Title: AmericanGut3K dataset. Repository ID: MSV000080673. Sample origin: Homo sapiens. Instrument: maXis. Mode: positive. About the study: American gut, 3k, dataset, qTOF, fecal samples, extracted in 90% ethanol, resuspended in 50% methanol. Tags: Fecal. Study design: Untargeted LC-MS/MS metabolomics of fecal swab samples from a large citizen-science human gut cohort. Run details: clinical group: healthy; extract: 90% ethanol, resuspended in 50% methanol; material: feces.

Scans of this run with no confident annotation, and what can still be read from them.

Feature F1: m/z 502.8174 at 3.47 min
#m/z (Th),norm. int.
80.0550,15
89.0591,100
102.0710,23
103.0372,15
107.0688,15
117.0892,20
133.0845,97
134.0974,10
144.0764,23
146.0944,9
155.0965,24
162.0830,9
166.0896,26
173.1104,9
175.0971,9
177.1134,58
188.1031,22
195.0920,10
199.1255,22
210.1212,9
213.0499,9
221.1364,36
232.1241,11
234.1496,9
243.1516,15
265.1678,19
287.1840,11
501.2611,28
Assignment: Low-mass fragments fit 89.0591 C4H9O2+.

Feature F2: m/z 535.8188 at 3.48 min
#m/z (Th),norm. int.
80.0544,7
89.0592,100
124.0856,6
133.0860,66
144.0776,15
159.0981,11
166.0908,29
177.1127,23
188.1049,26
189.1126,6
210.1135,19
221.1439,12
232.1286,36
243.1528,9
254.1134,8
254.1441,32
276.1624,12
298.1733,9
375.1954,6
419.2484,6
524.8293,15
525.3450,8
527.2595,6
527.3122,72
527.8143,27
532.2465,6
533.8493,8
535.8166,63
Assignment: Low-mass fragments fit 133.0860 C6H13O3+, 89.0592 C4H9O2+.

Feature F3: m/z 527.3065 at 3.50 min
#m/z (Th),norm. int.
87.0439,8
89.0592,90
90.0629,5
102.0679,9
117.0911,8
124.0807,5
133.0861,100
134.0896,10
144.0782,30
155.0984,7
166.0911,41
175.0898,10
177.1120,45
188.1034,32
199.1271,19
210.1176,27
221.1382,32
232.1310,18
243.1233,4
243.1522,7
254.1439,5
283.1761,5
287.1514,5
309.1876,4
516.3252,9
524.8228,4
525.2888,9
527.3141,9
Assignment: Ion formula probably C24H47O12+. This scan alone may not settle the call. Estimated probability 0.88.
Structure candidates for C24H46O12 [M+H]+, most likely first: 11% C#COCCOCCOCCOCCOCCOCCOCCOCCOCCOCCOCCO; 5% C=C(C)C(=O)OCCOCCOCCOCCOCCOCCOCCOCCOCCOCCO; 84% none of these
Annotated peaks: 87.0439 = C4H7O2+; 89.0592 = C4H9O2+; 117.0911 = C6H13O2+; 133.0861 = C6H13O3+; 177.1120 = C8H17O4+; 221.1382 = C10H21O5+; 243.1233 = C12H19O5+; 283.1761 = C12H27O7+

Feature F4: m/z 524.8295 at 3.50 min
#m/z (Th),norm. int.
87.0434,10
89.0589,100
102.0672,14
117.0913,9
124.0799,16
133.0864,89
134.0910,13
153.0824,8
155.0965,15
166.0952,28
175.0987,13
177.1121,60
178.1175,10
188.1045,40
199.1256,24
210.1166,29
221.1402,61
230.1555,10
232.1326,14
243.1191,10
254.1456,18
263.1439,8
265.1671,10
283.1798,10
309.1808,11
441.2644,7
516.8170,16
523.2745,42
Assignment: Low-mass fragments fit 133.0864 C6H13O3+, 117.0913 C6H13O2+, 89.0589 C4H9O2+, 87.0434 C4H7O2+.

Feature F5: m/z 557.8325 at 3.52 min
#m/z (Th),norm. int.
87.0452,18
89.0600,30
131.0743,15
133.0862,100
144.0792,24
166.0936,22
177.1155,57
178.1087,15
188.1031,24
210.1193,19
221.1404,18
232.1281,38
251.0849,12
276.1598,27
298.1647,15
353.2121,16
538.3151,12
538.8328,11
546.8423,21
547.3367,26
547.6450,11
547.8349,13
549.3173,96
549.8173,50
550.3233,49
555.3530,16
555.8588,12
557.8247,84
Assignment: Low-mass fragments fit 133.0862 C6H13O3+, 89.0600 C4H9O2+.

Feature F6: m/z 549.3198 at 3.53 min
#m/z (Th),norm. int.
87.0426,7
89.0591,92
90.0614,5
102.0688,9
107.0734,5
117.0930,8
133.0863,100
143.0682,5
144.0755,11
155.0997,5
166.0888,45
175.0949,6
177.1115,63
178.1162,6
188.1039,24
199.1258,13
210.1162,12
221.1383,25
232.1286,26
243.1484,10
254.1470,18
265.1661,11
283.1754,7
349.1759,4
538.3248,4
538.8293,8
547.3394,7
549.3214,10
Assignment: Low-mass fragments fit 144.0755 C5H10N3O2+, 133.0863 C6H13O3+, 89.0591 C4H9O2+.

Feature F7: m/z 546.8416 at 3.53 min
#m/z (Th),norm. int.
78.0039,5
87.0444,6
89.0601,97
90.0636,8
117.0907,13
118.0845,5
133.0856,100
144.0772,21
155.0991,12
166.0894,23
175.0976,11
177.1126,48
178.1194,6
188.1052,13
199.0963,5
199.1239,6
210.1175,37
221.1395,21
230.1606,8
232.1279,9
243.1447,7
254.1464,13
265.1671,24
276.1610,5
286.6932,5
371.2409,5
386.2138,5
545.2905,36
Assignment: Low-mass fragments fit 89.0601 C4H9O2+, 87.0444 C4H7O2+.

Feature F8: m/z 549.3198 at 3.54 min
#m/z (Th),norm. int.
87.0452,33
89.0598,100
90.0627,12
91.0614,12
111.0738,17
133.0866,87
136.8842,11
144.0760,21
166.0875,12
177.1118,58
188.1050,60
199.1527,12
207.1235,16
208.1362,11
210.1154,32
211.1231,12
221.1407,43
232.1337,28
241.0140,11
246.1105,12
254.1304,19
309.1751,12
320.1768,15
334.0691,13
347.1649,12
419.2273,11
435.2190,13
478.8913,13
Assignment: Low-mass fragments fit 144.0760 C5H10N3O2+, 133.0866 C6H13O3+, 89.0598 C4H9O2+.

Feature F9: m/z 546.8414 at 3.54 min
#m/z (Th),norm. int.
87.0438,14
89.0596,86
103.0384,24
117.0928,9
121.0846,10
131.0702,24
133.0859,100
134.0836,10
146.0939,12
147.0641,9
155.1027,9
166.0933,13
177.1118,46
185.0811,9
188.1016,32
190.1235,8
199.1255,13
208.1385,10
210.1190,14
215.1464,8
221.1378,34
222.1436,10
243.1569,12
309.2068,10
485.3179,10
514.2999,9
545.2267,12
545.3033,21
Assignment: Low-mass fragments fit 133.0859 C6H13O3+, 121.0846 C5H13O3+, 103.0384 C4H7O3+, 89.0596 C4H9O2+, 87.0438 C4H7O2+.

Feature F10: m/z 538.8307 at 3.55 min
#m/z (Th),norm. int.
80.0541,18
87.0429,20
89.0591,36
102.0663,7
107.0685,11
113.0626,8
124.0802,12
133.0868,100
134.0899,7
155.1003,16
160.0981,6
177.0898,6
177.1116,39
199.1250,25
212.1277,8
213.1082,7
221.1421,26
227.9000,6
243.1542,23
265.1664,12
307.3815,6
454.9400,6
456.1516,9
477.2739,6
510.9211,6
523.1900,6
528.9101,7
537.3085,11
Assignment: Low-mass fragments fit 89.0591 C4H9O2+, 87.0429 C4H7O2+.

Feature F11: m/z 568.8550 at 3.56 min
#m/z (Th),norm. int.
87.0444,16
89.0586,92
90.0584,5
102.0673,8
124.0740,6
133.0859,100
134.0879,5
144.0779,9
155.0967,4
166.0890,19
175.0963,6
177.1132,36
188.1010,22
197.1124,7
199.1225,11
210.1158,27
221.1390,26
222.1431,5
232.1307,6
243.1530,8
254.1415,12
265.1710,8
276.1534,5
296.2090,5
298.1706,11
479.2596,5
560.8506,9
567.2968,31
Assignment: Low-mass fragments fit 133.0859 C6H13O3+, 89.0586 C4H9O2+, 87.0444 C4H7O2+.

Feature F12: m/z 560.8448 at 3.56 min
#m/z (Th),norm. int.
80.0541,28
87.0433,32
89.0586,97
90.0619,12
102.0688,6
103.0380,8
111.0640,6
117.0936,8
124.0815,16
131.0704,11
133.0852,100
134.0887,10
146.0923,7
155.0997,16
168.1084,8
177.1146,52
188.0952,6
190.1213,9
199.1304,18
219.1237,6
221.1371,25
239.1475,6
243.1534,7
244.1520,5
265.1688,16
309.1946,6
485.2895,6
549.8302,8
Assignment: Low-mass fragments fit 131.0704 C6H11O3+, 103.0380 C4H7O3+, 89.0586 C4H9O2+, 87.0433 C4H7O2+.

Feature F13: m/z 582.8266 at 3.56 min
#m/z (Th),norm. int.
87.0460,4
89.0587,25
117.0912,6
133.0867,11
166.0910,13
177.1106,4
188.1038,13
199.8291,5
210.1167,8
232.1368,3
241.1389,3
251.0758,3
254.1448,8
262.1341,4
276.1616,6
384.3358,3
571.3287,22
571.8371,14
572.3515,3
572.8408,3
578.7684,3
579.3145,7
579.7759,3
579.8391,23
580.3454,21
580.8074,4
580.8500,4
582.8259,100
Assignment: Low-mass fragments fit 117.0912 C6H13O2+, 89.0587 C4H9O2+.

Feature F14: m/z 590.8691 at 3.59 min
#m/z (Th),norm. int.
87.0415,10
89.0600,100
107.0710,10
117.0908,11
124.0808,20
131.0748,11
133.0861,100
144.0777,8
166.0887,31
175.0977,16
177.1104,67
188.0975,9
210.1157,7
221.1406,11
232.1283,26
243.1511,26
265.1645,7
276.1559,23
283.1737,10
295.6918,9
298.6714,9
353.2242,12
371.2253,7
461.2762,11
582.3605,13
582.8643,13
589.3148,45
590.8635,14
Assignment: Low-mass fragments fit 133.0861 C6H13O3+, 107.0710 C4H11O3+, 89.0600 C4H9O2+.

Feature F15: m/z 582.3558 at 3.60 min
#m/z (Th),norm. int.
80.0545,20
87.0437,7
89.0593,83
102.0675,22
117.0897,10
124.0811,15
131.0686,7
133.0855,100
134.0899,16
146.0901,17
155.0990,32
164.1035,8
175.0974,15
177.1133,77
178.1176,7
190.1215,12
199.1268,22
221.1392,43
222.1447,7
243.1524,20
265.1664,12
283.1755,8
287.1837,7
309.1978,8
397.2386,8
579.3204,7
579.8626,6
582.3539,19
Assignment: Low-mass fragments fit 89.0593 C4H9O2+, 87.0437 C4H7O2+.

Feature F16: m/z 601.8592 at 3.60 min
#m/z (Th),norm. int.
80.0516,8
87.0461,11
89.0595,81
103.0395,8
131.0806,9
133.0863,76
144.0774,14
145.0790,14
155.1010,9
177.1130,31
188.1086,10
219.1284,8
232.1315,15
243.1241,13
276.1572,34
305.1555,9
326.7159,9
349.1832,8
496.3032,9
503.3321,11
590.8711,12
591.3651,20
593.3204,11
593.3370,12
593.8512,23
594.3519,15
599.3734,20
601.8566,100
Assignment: Low-mass fragments fit 133.0863 C6H13O3+, 131.0806 C5H11N2O2+, 103.0395 C4H7O3+, 89.0595 C4H9O2+.

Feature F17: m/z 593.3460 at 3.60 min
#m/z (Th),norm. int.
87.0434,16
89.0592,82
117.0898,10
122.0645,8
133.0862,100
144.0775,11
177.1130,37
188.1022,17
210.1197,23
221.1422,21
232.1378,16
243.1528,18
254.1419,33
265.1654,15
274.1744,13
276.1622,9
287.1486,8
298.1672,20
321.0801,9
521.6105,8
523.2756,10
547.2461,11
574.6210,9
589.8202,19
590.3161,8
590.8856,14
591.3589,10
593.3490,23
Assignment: Low-mass fragments fit 133.0862 C6H13O3+, 89.0592 C4H9O2+, 87.0434 C4H7O2+.

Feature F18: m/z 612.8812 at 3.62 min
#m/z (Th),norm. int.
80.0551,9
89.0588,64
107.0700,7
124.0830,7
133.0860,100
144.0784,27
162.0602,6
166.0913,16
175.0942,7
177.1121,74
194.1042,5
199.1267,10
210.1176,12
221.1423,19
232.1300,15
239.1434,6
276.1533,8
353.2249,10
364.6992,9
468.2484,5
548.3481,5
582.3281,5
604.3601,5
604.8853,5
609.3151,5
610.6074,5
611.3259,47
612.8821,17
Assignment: Low-mass fragments fit 133.0860 C6H13O3+, 107.0700 C4H11O3+, 89.0588 C4H9O2+.

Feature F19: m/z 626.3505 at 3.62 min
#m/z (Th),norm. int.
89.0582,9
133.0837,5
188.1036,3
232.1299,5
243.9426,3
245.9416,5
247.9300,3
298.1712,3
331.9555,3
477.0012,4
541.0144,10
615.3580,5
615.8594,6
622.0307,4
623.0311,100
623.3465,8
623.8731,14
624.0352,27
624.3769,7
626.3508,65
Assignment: Ion formula probably C30H53NNaO11+. Another ion of the same compound would help confirm this. Some main peaks are unassigned, so the spectrum may be mixed.
